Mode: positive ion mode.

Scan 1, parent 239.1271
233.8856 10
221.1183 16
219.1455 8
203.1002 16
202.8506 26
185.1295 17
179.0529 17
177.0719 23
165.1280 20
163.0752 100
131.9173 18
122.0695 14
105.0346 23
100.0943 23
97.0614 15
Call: Best ion formula, uncertain: C13H19O4+. A better scan would help confirm this. Retention 246 s.

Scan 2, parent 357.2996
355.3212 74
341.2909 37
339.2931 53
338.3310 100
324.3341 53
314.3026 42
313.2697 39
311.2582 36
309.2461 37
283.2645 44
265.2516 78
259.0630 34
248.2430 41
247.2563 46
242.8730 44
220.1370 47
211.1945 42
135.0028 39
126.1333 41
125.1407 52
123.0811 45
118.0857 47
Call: Best ion formula, uncertain: C21H41O4+. Much of the strong signal is not assigned to this ion. Retention 453 s.

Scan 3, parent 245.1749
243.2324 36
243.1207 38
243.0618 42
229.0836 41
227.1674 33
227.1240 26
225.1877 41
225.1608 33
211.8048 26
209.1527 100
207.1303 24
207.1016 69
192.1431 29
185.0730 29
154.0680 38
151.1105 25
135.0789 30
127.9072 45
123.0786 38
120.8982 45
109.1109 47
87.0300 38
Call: Best ion formula, uncertain: C13H25O4+. Much of the strong signal is not assigned to this ion. Retention 171 s.

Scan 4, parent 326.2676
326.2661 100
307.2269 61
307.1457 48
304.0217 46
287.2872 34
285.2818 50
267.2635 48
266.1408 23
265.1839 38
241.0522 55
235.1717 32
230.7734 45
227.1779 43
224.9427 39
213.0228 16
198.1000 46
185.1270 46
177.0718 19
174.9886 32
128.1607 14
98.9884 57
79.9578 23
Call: Best ion formula, uncertain: C17H37NNaO3+. Another ion of the same compound would help confirm this. Much of the strong signal is not assigned to this ion. Retention 302 s.

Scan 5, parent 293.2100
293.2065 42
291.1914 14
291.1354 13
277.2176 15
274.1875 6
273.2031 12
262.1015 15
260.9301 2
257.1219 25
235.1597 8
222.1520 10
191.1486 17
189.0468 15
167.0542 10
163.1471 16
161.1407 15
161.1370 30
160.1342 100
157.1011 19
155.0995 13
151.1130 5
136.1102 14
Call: Best ion formula, uncertain: C18H29O3+. A better scan would help confirm this. Much of the strong signal is not assigned to this ion. Retention 356 s.

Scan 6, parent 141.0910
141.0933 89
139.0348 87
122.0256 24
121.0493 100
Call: Best ion formula, uncertain: C8H13O2+. Retention 96 s.

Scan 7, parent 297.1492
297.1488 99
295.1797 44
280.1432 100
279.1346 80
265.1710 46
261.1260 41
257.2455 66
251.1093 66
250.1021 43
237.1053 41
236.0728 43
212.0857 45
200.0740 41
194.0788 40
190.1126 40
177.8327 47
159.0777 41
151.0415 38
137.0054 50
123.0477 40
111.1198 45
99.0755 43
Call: Best ion formula, uncertain: C19H21O3+. A better scan would help confirm this. Much of the strong signal is not assigned to this ion. Retention 200 s.

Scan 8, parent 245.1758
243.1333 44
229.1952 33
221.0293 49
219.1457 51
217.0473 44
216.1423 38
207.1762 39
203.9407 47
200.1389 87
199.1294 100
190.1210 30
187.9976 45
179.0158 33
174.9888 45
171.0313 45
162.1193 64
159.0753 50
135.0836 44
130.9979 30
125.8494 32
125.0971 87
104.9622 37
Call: Best ion formula, uncertain: C13H25O4+. A better scan would help confirm this. Much of the strong signal is not assigned to this ion. Retention 348 s.

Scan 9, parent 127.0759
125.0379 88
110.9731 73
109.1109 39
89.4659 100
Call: Best ion formula, uncertain: C7H11O2+. Much of the strong signal is not assigned to this ion. Retention 215 s.

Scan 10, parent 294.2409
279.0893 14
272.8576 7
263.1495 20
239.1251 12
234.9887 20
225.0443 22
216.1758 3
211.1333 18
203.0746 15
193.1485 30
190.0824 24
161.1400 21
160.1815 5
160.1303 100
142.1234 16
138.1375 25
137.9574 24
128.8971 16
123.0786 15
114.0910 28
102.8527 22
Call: Best ion formula, uncertain: C18H32NO2+. A better scan would help confirm this. Much of the strong signal is not assigned to this ion. Retention 137 s.

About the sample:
Sample origin: Homo sapiens
MS platform: maXis
Clinical group: healthy
Extract: ethanol-water (1:1)
Method: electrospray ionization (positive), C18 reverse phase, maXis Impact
Material: skin swab
Project: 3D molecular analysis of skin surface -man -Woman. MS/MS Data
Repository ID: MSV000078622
